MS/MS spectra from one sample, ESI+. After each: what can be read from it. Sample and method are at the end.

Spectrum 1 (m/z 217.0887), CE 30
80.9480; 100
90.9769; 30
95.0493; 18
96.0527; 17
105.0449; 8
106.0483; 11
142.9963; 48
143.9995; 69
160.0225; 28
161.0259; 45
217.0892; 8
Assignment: Losses from the precursor: C4H8 to 161.0259. Fragments with one fitting formula: 95.0493 C6H7O+. No confident formula. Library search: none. RT 19 s.

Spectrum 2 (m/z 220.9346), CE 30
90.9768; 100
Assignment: Likely inorganic or metal-containing ion. This scan alone may not settle the call. RT 19 s.

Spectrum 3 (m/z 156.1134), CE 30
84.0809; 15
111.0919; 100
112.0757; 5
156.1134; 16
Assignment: C7H14N3O+; most likely C7H13N3O as [M+H]+. No structure assigned. RT 17 s.
Peaks:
- 84.0809 C5H10N+ loss of C2H4N2O
- 111.0919 C6H11N2+ loss of CH3NO
- 112.0757 C6H10NO+ loss of CH4N2
- 156.1134 C7H14N3O+ (precursor)

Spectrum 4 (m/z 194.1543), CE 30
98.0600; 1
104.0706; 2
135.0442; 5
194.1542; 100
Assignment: Composition C12H20NO+; not identified further. Another ion of the same compound would help confirm this. RT 17 s.

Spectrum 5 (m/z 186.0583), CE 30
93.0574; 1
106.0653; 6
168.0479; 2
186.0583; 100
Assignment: Ion formula probably C8H12NO2S+. This spectrum alone may not be enough to confirm it. RT 20 s.
Peaks:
- 93.0574 C6H7N+•
- 106.0653 C7H8N+ loss of CH4O2S
- 168.0479 C8H10NOS+ loss of H2O
- 186.0583 C8H12NO2S+ (precursor)

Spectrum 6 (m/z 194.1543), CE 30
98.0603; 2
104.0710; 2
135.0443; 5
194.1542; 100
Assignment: Ion formula probably C12H20NO+. Another ion of the same compound would help confirm this. RT 20 s.

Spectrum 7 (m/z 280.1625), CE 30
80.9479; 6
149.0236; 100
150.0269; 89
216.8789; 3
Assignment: C16H23O4+; most likely C16H22O4 as [M+H]+. No structure assigned. Likely class: Benzene and substituted derivatives. What was isolated is the M+1 isotope of that ion. RT 18 s.

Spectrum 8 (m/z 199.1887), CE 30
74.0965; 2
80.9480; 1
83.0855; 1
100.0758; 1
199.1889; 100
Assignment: Ion formula probably C12H24NO+. What was isolated is the M+1 isotope of that ion. RT 18 s.

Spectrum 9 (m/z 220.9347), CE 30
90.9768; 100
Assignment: Likely inorganic or metal-containing ion. This scan alone may not settle the call. RT 22 s.

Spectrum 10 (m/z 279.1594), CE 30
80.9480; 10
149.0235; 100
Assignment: C16H23O4+; most likely C16H22O4 as [M+H]+. No structure assigned. RT 21 s.
Peaks:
- 149.0235 C8H5O3+
Possible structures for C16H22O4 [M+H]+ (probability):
- Dibutyl phthalate, CCCCOC(=O)c1ccccc1C(=O)OCCCC (0.30)
- Diisobutyl phthalate, CC(C)COC(=O)c1ccccc1C(=O)OCC(C)C (0.06)
- none of these (0.64)

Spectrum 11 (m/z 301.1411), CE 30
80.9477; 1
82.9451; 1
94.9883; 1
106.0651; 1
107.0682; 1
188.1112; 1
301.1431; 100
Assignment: Composition C16H22NaO4+; not identified further. Another ion of the same compound would help confirm this. RT 18 s.

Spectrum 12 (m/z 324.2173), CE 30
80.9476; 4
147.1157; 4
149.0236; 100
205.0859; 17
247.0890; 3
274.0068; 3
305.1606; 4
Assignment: C18H30NO4+; most likely C18H26O4 as [M+NH4]+. No structure assigned. RT 20 s.
Peaks:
- 149.0236 C8H5O3+
Possible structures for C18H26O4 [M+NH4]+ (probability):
- 1-O-butyl 2-O-hexyl benzene-1,2-dicarboxylate, CCCCCCOC(=O)c1ccccc1C(=O)OCCCC (0.12)
- none of these (0.88)

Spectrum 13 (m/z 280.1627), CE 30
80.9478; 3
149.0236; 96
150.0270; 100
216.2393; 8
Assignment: Composition C16H23O4+; not identified further. What was isolated is the M+1 isotope of that ion. RT 21 s.

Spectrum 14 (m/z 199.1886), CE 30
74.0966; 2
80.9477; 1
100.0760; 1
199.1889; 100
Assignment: Composition C12H24NO+; not identified further. What was isolated is the M+1 isotope of that ion. RT 20 s.

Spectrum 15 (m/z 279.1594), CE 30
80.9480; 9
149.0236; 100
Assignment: C16H23O4+; most likely C16H22O4 as [M+H]+. No structure assigned. Likely class: Benzene and substituted derivatives. RT 19 s.
Peaks:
- 149.0236 C8H5O3+
Possible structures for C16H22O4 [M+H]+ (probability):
- Dibutyl phthalate, CCCCOC(=O)c1ccccc1C(=O)OCCCC (0.41)
- Diisobutyl phthalate, CC(C)COC(=O)c1ccccc1C(=O)OCC(C)C (0.06)
- Octyl hydrogen phthalate, CCCCCCCCOC(=O)c1ccccc1C(=O)O (0.04)
- none of these (0.49)

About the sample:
Sample origin: Arabidopsis thaliana
Instrument: Thermo Q Exactive HF hybrid Orbitrap
Method: lipidomics, CSH C18, positive mode
Material: plant tissue
Data set: Arabidopsis Nit1 knockout metabolomics
Accession: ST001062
